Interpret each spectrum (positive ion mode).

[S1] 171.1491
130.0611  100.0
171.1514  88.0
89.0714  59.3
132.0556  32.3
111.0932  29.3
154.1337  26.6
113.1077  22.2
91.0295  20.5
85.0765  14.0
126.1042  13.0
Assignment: Low-mass fragments fit 113.1077 C6H13N2+, 89.0714 C3H9N2O+, 85.0765 C4H9N2+. No formula scored well. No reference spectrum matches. Observed at 7.6 min.

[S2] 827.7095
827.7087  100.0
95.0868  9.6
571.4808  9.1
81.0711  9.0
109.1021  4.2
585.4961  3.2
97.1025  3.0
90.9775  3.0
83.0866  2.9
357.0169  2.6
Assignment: Low-mass fragments fit 109.1021 C8H13+, 83.0866 C6H11+. No formula scored well. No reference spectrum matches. Observed at 7.7 min.

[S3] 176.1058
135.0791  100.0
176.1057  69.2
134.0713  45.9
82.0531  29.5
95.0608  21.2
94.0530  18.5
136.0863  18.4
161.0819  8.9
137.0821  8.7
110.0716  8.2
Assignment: Low-mass fragments fit 134.0713 C7H8N3+, 110.0716 C5H8N3+. No formula scored well. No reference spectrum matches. Observed at 7.7 min.

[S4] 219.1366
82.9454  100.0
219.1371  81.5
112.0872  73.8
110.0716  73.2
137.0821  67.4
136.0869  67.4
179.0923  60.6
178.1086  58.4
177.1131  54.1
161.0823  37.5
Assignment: Possibly a dimer of the ion at 110.0716. Low-mass fragments fit 136.0869 C7H10N3+, 112.0872 C5H10N3+, 110.0716 C5H8N3+. No formula scored well. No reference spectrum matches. Observed at 7.7 min.

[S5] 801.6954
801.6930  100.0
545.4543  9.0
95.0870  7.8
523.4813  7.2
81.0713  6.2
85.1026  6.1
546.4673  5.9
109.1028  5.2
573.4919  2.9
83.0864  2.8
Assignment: Tentative composition C49H94NaO6+. Observed at 7.6 min.

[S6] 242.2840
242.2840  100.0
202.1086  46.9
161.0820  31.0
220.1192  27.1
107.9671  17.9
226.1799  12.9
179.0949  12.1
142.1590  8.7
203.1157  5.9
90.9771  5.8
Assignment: Tentative composition C16H36N+. Much of the strong signal is not assigned to this ion. Observed at 7.6 min.

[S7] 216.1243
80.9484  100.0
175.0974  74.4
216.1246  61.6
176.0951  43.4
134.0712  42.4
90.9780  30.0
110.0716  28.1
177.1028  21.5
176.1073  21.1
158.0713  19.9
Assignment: Ion formula C11H14N5+; adduct and structure open. This ion alone may not settle the call. Observed at 7.6 min.

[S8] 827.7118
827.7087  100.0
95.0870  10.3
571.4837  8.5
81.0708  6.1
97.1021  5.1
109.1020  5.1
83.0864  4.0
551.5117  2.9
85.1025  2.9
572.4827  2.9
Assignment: Low-mass fragments fit 109.1020 C8H13+, 97.1021 C7H13+, 83.0864 C6H11+, 81.0708 C6H9+. No formula scored well. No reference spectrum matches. Observed at 7.6 min.

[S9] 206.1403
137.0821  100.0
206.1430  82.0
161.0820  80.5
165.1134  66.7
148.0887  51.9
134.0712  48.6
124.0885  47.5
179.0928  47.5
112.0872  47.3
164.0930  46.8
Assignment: Neutral losses: C3H6 to 164.0930, C2H7N to 161.0820. Candidate ion formulas, none certain: C10H16N5+ (66% of fragment height). Under C10H16N5+: fragments: 165.1134 C8H13N4+, 164.0930 C7H10N5+, 161.0820 C8H9N4+, 137.0821 C6H9N4+, 134.0712 C7H8N3+, 112.0872 C5H10N3+. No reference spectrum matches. Observed at 7.6 min.

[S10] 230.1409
230.1399  100.0 "C12H16N5+ (precursor)"
148.0868  50.0 "C8H10N3+ (loss of C4H6N2)"
189.1137  37.6 "C10H13N4+ (loss of C2H3N)"
188.1071  36.2 "C10H12N4+•"
149.0722  31.4
149.0838  27.8
190.1104  24.2 "C9H12N5+ (loss of C3H4)"
107.0609  21.1 "C6H7N2+"
150.0678  19.6
147.0682  18.8
Assignment: Tentative composition C12H16N5+. This scan alone may not settle the call. Confidence 0.81. Observed at 7.7 min.

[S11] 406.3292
406.3293  100.0 "C23H45NNaO3+ (precursor)"
360.3236  75.2 "C22H43NNaO+ (loss of CH2O2)"
361.3334  20.8
81.0195  8.2
110.0723  6.6
85.0771  5.5
135.0037  5.4
250.1801  5.2
135.1745  3.8
82.9458  3.5
Assignment: C23H45NNaO3+; most likely C23H45NO3 as [M+Na]+. No structure assigned. This scan alone may not settle the call. Confidence 0.70. Observed at 7.5 min.
Candidates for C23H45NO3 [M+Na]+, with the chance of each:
  Serinolamide A, CCCCCCCCCCCCCC=CCCC(=O)N(C)C(CO)COC (0.26)
  11-(dodecanoylamino)undecanoic acid, CCCCCCCCCCCC(=O)NCCCCCCCCCCC(=O)O (0.03)
  none of these (0.71)

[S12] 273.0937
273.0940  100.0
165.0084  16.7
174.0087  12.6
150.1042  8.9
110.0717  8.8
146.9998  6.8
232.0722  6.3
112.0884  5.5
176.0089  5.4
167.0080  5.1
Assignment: No formula scored well. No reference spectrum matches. Observed at 7.6 min.

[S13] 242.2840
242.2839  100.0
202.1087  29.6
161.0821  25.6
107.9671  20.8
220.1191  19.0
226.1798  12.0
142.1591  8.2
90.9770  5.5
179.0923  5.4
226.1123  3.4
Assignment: Tentative composition C16H36N+. Much of the strong signal is not assigned to this ion. Observed at 7.7 min.

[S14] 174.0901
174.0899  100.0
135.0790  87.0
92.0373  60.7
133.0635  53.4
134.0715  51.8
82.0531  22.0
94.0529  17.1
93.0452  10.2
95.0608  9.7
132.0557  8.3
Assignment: Low-mass fragments fit 134.0715 C7H8N3+, 132.0557 C7H6N3+. No formula scored well. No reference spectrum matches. Observed at 7.6 min.

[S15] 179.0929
137.0820  100.0 "C6H9N4+ (loss of C2H2O)"
138.1023  33.4
136.0868  29.4 "C7H10N3+ (loss of HNCO)"
95.0607  24.6 "C5H7N2+ (loss of C3H4N2O)"
110.0715  23.6 "C5H8N3+ (loss of C3H3NO)"
179.0926  22.0 "C8H11N4O+ (precursor)"
119.0493  18.9
112.0872  17.3 "C5H10N3+ (loss of C3HNO)"
97.0764  16.9 "C5H9N2+ (loss of C3H2N2O)"
116.9721  16.4
Assignment: C8H11N4O+; most likely C8H10N4O as [M+H]+. No structure assigned. Confidence 0.82. Observed at 7.7 min.

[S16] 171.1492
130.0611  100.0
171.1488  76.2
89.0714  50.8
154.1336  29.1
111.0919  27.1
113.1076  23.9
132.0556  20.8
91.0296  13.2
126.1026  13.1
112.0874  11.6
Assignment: Tentative composition C9H19N2O+. This scan alone may not settle the call. Observed at 7.7 min.

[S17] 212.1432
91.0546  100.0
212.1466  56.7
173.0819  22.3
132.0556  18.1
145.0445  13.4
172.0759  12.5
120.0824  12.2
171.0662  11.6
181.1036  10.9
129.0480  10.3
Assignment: Low-mass fragments fit 91.0546 C7H7+. No formula scored well. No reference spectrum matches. Observed at 7.6 min.

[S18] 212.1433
91.0547  100.0 "C7H7+"
212.1431  49.9 "C15H18N+ (precursor)"
120.0809  11.8 "C8H10N+ (loss of C7H8)"
145.0426  10.9
181.1010  10.1 "C14H13+ (loss of CH5N)"
92.0580  8.9
129.0479  5.7
195.1309  5.5
149.9401  5.1
197.1112  3.0
Assignment: [M+H]+ of C15H17N; a weak lead is dibemethine, CN(Cc1ccccc1)Cc1ccccc1 or something close to it. Likely class: Benzene and substituted derivatives. Confidence 0.51. Observed at 7.7 min.
Candidates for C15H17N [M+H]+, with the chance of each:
  dibemethine, CN(Cc1ccccc1)Cc1ccccc1 (0.46)
  none of these (0.54)

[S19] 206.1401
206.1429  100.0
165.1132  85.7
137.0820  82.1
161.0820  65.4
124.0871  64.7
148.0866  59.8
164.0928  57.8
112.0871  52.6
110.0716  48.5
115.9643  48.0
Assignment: Neutral losses: C3H6 to 164.0928, C2H7N to 161.0820. Low-mass fragments fit 124.0871 C6H10N3+, 112.0871 C5H10N3+, 110.0716 C5H8N3+. No formula scored well. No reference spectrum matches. Observed at 7.7 min.

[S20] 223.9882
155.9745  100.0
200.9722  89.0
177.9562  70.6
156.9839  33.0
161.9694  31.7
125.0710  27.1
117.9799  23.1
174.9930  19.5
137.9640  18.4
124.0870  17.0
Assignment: Reads as inorganic or metal-containing ion. Confidence 0.80. Observed at 7.8 min.

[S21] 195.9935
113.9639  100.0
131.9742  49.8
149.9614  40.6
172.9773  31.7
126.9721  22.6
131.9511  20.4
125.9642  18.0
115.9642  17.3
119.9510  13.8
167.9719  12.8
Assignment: Reads as inorganic or metal-containing ion. Confidence 0.80. Observed at 7.8 min.

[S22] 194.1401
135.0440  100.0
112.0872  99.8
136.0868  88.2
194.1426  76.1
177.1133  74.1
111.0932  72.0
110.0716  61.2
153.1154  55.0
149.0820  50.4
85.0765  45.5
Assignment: Ion formula C9H16N5+; adduct and structure open. Observed at 7.6 min.

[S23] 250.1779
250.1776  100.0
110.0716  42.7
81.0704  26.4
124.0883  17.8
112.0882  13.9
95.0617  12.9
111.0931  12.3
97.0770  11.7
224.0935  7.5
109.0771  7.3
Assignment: Low-mass fragments fit 81.0704 C6H9+. No formula scored well. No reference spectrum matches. Observed at 7.7 min.

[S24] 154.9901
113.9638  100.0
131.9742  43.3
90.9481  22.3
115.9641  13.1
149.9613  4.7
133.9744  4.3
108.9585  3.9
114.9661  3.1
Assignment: Reads as inorganic or metal-containing ion. Confidence 0.80. Observed at 7.8 min.

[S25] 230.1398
230.1399  100.0 "C12H16N5+ (precursor)"
148.0868  10.6 "C8H10N3+ (loss of C4H6N2)"
189.1133  7.2 "C10H13N4+ (loss of C2H3N)"
124.0870  4.8 "C6H10N3+"
149.0724  3.6
190.0975  3.5
213.1132  2.8
165.9624  2.7
121.9728  2.6
107.0605  2.5 "C6H7N2+"
Assignment: Ion formula C12H16N5+; adduct and structure open. This scan alone may not settle the call. Confidence 0.91. Observed at 7.8 min.

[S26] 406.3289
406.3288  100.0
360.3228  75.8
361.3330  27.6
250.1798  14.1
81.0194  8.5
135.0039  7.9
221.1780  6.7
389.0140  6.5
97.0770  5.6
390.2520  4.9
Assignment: Tentative composition C23H45NNaO3+. This scan alone may not settle the call. Observed at 7.6 min.

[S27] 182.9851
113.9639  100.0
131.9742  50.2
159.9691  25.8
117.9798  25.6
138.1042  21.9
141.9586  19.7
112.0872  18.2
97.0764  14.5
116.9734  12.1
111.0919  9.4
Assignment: Reads as inorganic or metal-containing ion. Confidence 0.80. Observed at 7.7 min.

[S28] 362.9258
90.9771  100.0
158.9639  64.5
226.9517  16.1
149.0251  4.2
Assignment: Reads as salt cluster ion (C5H5O10Na6+). Confidence 0.94. Observed at 7.6 min.

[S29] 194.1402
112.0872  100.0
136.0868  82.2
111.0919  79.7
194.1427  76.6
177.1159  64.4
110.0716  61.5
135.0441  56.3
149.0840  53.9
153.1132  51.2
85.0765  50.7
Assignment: Neutral losses: C2H7N to 149.0840. Candidate ion formulas, none certain: C9H16N5+ (54% of fragment height). If right, neutral C9H15N5, [M+H]+. Under C9H16N5+: main product ions: 153.1132 C7H13N4+, 136.0868 C7H10N3+, 112.0872 C5H10N3+, 111.0919 C6H11N2+, 110.0716 C5H8N3+, 85.0765 C4H9N2+. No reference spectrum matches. Observed at 7.7 min.

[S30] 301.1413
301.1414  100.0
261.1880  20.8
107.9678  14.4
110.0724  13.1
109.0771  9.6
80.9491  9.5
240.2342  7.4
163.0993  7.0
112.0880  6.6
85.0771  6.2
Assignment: Ion formula C16H22NaO4+; adduct and structure open. This ion alone may not settle the call. Observed at 7.7 min.

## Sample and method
Listed for the study as a whole: Homo sapiens, environmental samples
Instrument: Orbitrap (Q-Exactive)
Preparation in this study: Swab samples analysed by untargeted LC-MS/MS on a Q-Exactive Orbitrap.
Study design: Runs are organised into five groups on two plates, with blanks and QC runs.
Material: swab
